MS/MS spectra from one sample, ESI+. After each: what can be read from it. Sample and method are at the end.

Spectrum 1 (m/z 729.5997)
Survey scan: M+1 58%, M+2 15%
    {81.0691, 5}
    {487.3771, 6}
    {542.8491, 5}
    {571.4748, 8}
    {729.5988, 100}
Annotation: Ion formula C44H82NaO6+; adduct and structure open. This ion alone may not settle the call. Retention time: 1179 s. CE 30.

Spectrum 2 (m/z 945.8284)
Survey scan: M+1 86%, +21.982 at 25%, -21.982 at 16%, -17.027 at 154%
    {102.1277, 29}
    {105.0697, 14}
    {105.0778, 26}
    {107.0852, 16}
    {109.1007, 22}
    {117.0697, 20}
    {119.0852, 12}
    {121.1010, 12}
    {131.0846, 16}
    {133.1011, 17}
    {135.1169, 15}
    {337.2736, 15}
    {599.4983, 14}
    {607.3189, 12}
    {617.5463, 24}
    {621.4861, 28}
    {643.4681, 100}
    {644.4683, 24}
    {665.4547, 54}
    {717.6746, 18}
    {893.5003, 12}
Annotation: By mass alone: 135.1169 C10H15+, 133.1011 C10H13+, 121.1010 C9H13+, 119.0852 C9H11+, 117.0697 C9H9+, 109.1007 C8H13+, 107.0852 C8H11+, 105.0697 C8H9+, 102.1277 C6H16N+. Retention time: 1179 s. CE 30.

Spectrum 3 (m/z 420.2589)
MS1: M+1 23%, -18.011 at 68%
    {74.0964, 52} [C4H12N+]
    {88.1121, 100} [C5H14N+]
    {102.1272, 64} [C6H16N+]
    {124.9786, 39}
    {144.8342, 46}
    {253.2697, 37}
    {306.8837, 39}
Annotation: Best ion formula, uncertain: C20H38NO8+. Retention time: 1180 s. CE 30.

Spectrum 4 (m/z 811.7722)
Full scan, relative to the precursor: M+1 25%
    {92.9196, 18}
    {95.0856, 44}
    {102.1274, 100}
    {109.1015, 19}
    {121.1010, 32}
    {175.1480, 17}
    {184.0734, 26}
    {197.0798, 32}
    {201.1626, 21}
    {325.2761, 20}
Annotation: By mass alone: 121.1010 C9H13+, 102.1274 C6H16N+, 95.0856 C7H11+. Retention time: 1180 s. CE 30.

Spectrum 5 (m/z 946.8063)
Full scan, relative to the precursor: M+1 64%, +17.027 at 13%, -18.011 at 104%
    {102.1274, 42}
    {105.0696, 25} [C8H9+]
    {107.0852, 22} [C8H11+]
    {109.1008, 38} [C8H13+]
    {111.1167, 15} [C8H15+]
    {119.0852, 22} [C9H11+]
    {121.1006, 51} [C9H13+]
    {123.1169, 16} [C9H15+]
    {133.1016, 20} [C10H13+]
    {135.1165, 40} [C10H15+]
    {139.1118, 21} [C9H15O+]
    {149.1325, 27} [C11H17+]
    {163.1484, 18} [C12H19+]
    {261.2205, 38} [C18H29O+]
    {277.2152, 44} [C18H29O2+]
    {599.5097, 29}
    {613.5185, 21} [C40H69O4+]
    {617.5501, 52} [C40H73O4+]
    {622.4898, 23}
    {643.4705, 36}
    {644.4745, 100}
    {666.4576, 37}
Annotation: Best ion formula, uncertain: C58H108NO8+. A better scan would help confirm this. Retention time: 1180 s. CE 30.

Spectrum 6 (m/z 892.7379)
    {95.0854, 49} [C7H11+]
    {97.1011, 26} [C7H13+]
    {107.0853, 30} [C8H11+]
    {109.1016, 58} [C8H13+]
    {119.0856, 54} [C9H11+]
    {121.1017, 38} [C9H13+]
    {135.1168, 55} [C10H15+]
    {149.1324, 24} [C11H17+]
    {159.1155, 20} [C12H15+]
    {161.1322, 22} [C12H17+]
    {163.1467, 22}
    {561.4862, 69} [C36H65O4+]
    {575.5017, 100} [C37H67O4+]
    {577.5182, 97} [C37H69O4+]
    {587.5096, 37}
    {589.5187, 82} [C38H69O4+]
    {601.5198, 45} [C42H67NO+•]
    {603.5286, 21}
    {615.5251, 40}
    {691.0491, 21}
    {832.9104, 24}
    {892.7253, 31}
Annotation: Best ion formula, uncertain: C57H98NO6+. A better scan would help confirm this. The spectrum may be mixed. Retention time: 1181 s. CE 30.

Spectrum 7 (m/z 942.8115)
    {105.0697, 72} [C8H9+]
    {107.0852, 63} [C8H11+]
    {109.1008, 62} [C8H13+]
    {117.0696, 74} [C9H9+]
    {119.0852, 81} [C9H11+]
    {121.1009, 60} [C9H13+]
    {129.0695, 34} [C10H9+]
    {131.0852, 100} [C10H11+]
    {133.1010, 67} [C10H13+]
    {135.1169, 32} [C10H15+]
    {143.0857, 36} [C11H11+]
    {145.1009, 70} [C11H13+]
    {147.1173, 43} [C11H15+]
    {159.1166, 56} [C12H15+]
    {161.1324, 34} [C12H17+]
    {173.1331, 40} [C13H17+]
    {201.1637, 90} [C15H21+]
    {202.1668, 47}
    {337.2743, 63}
    {338.2776, 67}
    {622.4908, 88}
    {623.4940, 71}
Annotation: Best ion formula, uncertain: C59H108NO7+. The spectrum may be mixed. Retention time: 1181 s. CE 30.

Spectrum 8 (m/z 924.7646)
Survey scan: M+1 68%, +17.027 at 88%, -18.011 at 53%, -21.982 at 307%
    {97.1010, 58} [C7H13+]
    {105.0696, 56} [C8H9+]
    {109.1007, 88} [C8H13+]
    {119.0857, 52} [C9H11+]
    {121.1008, 78} [C9H13+]
    {131.0857, 73} [C10H11+]
    {133.1011, 68} [C10H13+]
    {135.1170, 70} [C10H15+]
    {145.1016, 54} [C11H13+]
    {161.1325, 56} [C12H17+]
    {173.1307, 50}
    {187.1493, 60}
    {199.1488, 54}
    {201.1645, 50}
    {285.2189, 58} [C18H30NaO+]
    {339.2887, 65} [C21H39O3+]
    {417.9850, 45}
    {589.5165, 100}
Annotation: Best ion formula, uncertain: C56H103NNaO7+. This ion alone may not settle the call. Retention time: 1181 s. CE 30.

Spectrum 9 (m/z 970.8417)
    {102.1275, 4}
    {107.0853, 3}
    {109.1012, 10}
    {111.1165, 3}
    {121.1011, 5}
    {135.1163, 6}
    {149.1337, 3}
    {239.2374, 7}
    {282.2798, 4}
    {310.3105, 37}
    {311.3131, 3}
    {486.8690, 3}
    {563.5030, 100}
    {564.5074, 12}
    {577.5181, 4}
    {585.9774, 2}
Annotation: By mass alone: 135.1163 C10H15+, 109.1012 C8H13+. The spectrum may be mixed. Retention time: 1181 s. CE 30.

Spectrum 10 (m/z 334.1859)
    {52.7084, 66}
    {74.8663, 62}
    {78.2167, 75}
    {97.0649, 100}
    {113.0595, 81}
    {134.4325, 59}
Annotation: Ion formula C15H28NO7+; adduct and structure open. A better scan would help confirm this. Much of the strong signal is not assigned to this ion. The spectrum may be mixed. Retention time: 1181 s. CE 30.

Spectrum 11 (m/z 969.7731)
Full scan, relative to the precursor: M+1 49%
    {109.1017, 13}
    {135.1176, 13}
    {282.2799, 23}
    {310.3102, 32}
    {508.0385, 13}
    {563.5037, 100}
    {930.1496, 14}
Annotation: Best ion formula, uncertain: C63H102NO6+. The selected precursor is its M+1 isotope peak. Retention time: 1181 s. CE 30.

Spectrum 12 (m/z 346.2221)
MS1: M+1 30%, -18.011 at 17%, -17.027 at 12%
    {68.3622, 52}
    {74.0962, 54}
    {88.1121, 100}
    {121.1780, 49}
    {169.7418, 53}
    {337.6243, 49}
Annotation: Best ion formula, uncertain: C17H32NO6+. A better scan would help confirm this. Much of the strong signal is not assigned to this ion. Retention time: 1181 s. CE 30.

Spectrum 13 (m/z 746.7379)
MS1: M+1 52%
    {88.1119, 100} [C5H14N+]
Annotation: Best ion formula, uncertain: C49H96NO3+. A better scan would help confirm this. Retention time: 1182 s. CE 30.

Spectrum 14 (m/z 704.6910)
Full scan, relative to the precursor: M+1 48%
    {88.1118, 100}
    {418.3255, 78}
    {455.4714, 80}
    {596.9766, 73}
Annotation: Best ion formula, uncertain: C46H90NO3+. Retention time: 1182 s. CE 30.

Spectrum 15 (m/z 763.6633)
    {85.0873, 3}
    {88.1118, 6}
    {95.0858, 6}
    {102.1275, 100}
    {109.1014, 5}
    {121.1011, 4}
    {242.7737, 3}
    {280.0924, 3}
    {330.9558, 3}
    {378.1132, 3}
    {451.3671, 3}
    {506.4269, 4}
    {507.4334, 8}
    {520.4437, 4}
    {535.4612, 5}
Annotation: Ion formula C47H88NO6+; adduct and structure open. The selected precursor is its M+1 isotope peak. Retention time: 1182 s. CE 30.

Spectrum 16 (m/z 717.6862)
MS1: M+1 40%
    {81.0700, 48} [C6H9+]
    {83.0855, 82} [C6H11+]
    {85.1010, 39} [C6H13+]
    {93.0704, 22} [C7H9+]
    {95.0856, 64} [C7H11+]
    {97.1007, 100} [C7H13+]
    {109.1009, 55} [C8H13+]
    {111.1168, 49} [C8H15+]
    {121.1013, 38} [C9H13+]
    {123.1166, 25} [C9H15+]
    {125.1333, 24}
    {133.0856, 34}
    {135.1169, 36} [C10H15+]
    {149.1323, 42} [C11H17+]
    {176.1556, 22} [C13H20+•]
    {305.2480, 69}
    {306.2491, 45}
    {512.6970, 27}
Annotation: Best ion formula, uncertain: C46H89N2O3+. This ion alone may not settle the call. Retention time: 1182 s. CE 30.

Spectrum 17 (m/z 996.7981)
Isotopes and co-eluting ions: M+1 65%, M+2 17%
    {107.0861, 2}
    {109.1004, 7} [C8H13+]
    {121.1014, 4}
    {123.1168, 5} [C9H15+]
    {135.1171, 4}
    {149.1330, 2}
    {263.2370, 3}
    {265.2534, 3}
    {296.2951, 3}
    {310.3102, 34} [C20H40NO+]
    {408.2894, 2}
    {575.5036, 5} [C37H67O4+]
    {589.5186, 100} [C38H69O4+]
    {590.5202, 10}
    {591.5357, 2}
    {603.5344, 6} [C39H71O4+]
Annotation: Tentatively CCCCCC=CCC=CCCCCCCCC(=O)OC(COC(=O)CCCCCCCCCCCCCCCC)COP(=O)(O)OCCNC(=O)CCCCCCCCCCCCCCCCC or a related isomer (C58H110NO9P, [M+H]+). Retention time: 1182 s. CE 30.
Ranked candidates for C58H110NO9P [M+H]+: CCCCCC=CCC=CCCCCCCCC(=O)OC(COC(=O)CCCCCCCCCCCCCCCC)COP(=O)(O)OCCNC(=O)CCCCCCCCCCCCCCCCC: 0.19 | CCCCCC=CCC=CCCCCCCCC(=O)OCC(COP(=O)(O)OCCNC(=O)CCCCCCCCCCCCCCCCC)OC(=O)CCCCCCCCCCCCCCCC: 0.13 | none of these: 0.68

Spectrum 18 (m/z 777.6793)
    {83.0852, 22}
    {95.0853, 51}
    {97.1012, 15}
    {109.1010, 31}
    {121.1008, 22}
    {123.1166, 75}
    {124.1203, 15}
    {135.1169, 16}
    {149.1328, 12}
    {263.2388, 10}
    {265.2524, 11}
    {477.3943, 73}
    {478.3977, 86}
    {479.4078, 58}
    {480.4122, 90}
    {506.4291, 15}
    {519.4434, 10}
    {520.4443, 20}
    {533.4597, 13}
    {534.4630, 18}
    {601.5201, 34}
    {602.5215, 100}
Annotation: Ion formula C48H90NO6+; adduct and structure open. The selected precursor is its M+1 isotope peak. Retention time: 1182 s. CE 30.

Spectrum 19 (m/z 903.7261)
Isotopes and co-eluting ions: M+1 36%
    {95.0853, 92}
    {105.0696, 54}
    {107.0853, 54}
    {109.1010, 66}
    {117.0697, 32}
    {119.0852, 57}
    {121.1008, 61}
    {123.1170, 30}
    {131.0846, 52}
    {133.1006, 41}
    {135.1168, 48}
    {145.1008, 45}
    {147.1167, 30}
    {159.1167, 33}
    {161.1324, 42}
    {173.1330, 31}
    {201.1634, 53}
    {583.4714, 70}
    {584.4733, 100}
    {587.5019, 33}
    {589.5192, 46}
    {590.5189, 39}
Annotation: Ion formula C58H96NO6+; adduct and structure open. The selected precursor is its M+1 isotope peak. Retention time: 1182 s. CE 30.

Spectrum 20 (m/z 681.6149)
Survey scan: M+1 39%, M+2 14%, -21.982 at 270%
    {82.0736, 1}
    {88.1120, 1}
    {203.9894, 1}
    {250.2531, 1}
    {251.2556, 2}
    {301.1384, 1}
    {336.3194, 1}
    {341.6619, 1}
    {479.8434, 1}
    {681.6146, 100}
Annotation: Ion formula C44H82NaO3+; adduct and structure open. This ion alone may not settle the call. Retention time: 1182 s. CE 30.

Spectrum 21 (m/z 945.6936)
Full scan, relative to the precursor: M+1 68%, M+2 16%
    {105.0778, 6}
    {109.1010, 3} [C8H13+]
    {131.0842, 2}
    {133.1007, 3} [C10H13+]
    {201.1630, 2} [C15H21+]
    {337.2735, 3} [C21H37O3+]
    {621.4886, 6}
    {643.4685, 24} [C41H64NaO4+]
    {665.4510, 12} [C43H62NaO4+]
    {717.6748, 5}
    {945.6926, 100} [precursor]
Annotation: Best ion formula, uncertain: C61H94NaO6+. Retention time: 1182 s. CE 30.

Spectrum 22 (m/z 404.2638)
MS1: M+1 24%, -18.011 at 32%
    {74.0962, 14} [C4H12N+]
    {88.1117, 100} [C5H14N+]
    {102.1277, 24} [C6H16N+]
    {109.9548, 14}
Annotation: Best ion formula, uncertain: C20H38NO7+. A better scan would help confirm this. Retention time: 1183 s. CE 30.

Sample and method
Species: Caenorhabditis elegans
Mass spectrometer: Thermo Orbitrap ID-X Tribrid
Study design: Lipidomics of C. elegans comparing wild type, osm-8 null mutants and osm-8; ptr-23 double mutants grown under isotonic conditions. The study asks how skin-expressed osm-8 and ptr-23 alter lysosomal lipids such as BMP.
Sample: time: day 1 adult; medium: NGM plates with OP50, 51 mM NaCl; method: positive mode lipidomics, C18; genotype: wild type; material: whole worms (day 1 adults)
Title: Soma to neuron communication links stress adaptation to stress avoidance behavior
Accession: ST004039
